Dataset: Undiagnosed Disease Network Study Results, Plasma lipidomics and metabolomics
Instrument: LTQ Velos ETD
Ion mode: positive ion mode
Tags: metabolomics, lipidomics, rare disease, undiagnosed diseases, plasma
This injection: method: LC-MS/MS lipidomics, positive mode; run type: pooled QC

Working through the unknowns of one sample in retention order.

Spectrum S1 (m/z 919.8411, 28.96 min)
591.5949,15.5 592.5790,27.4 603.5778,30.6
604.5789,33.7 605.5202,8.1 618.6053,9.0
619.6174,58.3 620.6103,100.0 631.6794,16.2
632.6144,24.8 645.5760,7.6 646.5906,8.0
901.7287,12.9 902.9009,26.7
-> Best ion formula, uncertain: C57H111N2O6+. Another ion of the same compound would help confirm this.

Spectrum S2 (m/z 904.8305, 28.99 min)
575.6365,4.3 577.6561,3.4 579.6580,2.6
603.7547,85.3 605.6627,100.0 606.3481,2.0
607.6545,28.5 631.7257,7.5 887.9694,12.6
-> Best ion formula, uncertain: C57H110NO6+. This scan alone may not settle the call.

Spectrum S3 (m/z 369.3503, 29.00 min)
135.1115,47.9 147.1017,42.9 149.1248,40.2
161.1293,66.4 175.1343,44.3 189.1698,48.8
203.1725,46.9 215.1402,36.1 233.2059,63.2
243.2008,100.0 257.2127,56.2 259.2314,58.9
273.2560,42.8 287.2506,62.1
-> Best ion formula, uncertain: C27H45+. This scan alone may not settle the call. Much of the strong signal is not assigned to this ion.

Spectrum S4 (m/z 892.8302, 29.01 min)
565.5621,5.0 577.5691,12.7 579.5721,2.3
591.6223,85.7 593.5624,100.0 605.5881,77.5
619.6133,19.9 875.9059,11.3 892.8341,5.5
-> Best ion formula, uncertain: C56H110NO6+. This scan alone may not settle the call.

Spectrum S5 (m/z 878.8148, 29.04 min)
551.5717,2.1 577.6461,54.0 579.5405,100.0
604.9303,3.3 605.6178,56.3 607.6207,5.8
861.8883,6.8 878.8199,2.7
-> Best ion formula, uncertain: C55H108NO6+.

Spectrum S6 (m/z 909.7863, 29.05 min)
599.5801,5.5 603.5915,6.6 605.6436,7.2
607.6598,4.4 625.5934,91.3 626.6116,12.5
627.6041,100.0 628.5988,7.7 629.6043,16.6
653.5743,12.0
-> Likely formula C57H106O6 ([M+Na]+, ion C57H106NaO6+). Likely class: Glycerolipids. This scan alone may not settle the call.

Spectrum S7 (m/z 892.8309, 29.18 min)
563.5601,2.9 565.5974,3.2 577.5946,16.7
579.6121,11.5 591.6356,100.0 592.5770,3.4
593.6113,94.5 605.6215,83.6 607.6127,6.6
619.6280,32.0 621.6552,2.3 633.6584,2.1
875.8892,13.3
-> Best ion formula, uncertain: C56H110NO6+. This scan alone may not settle the call.

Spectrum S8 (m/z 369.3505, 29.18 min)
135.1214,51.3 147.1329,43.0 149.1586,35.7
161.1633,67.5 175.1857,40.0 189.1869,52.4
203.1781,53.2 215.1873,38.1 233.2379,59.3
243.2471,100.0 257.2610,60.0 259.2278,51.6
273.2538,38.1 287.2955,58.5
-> Best ion formula, uncertain: C27H45+. This scan alone may not settle the call. Much of the strong signal is not assigned to this ion.

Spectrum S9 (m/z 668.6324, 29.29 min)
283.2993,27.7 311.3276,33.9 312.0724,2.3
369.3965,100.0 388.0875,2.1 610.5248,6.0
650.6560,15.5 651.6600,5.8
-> Best ion formula, uncertain: C45H82NO2+.

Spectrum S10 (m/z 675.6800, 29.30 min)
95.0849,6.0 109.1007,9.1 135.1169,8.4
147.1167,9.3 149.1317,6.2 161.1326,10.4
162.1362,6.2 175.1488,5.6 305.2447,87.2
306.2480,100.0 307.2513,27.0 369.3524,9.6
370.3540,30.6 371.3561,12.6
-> By mass alone: 161.1326 C12H17+, 149.1317 C11H17+, 147.1167 C11H15+, 135.1169 C10H15+, 109.1007 C8H13+. No formula scored well. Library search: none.

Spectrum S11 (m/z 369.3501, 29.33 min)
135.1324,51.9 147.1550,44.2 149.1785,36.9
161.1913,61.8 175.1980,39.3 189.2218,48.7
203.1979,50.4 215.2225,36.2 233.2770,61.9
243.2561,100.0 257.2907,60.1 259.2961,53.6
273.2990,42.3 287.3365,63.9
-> Ion formula C27H45+; adduct and structure open. This scan alone may not settle the call. Much of the strong signal is not assigned to this ion.

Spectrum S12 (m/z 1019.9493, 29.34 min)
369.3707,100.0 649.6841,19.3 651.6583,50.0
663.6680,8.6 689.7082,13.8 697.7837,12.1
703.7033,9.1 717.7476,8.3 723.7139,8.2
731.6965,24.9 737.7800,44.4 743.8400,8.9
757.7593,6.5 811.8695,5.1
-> Best ion formula, uncertain: C72H123O2+. This scan alone may not settle the call.

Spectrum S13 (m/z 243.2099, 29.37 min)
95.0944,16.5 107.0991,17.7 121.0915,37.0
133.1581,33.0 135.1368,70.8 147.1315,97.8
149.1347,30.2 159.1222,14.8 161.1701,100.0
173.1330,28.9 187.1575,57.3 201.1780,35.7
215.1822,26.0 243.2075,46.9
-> Ion formula C18H27+; adduct and structure open. This scan alone may not settle the call. Much of the strong signal is not assigned to this ion.

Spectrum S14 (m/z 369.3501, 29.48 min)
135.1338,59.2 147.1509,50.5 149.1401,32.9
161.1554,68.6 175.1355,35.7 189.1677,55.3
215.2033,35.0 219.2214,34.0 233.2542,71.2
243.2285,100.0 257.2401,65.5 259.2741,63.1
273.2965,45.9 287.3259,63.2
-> Best ion formula, uncertain: C27H45+. This scan alone may not settle the call. Much of the strong signal is not assigned to this ion.

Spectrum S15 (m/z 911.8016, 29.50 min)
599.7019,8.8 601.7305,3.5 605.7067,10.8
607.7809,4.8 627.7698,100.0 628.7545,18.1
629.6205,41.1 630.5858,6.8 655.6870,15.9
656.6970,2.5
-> Ion formula C57H108NaO6+; adduct and structure open. This scan alone may not settle the call.
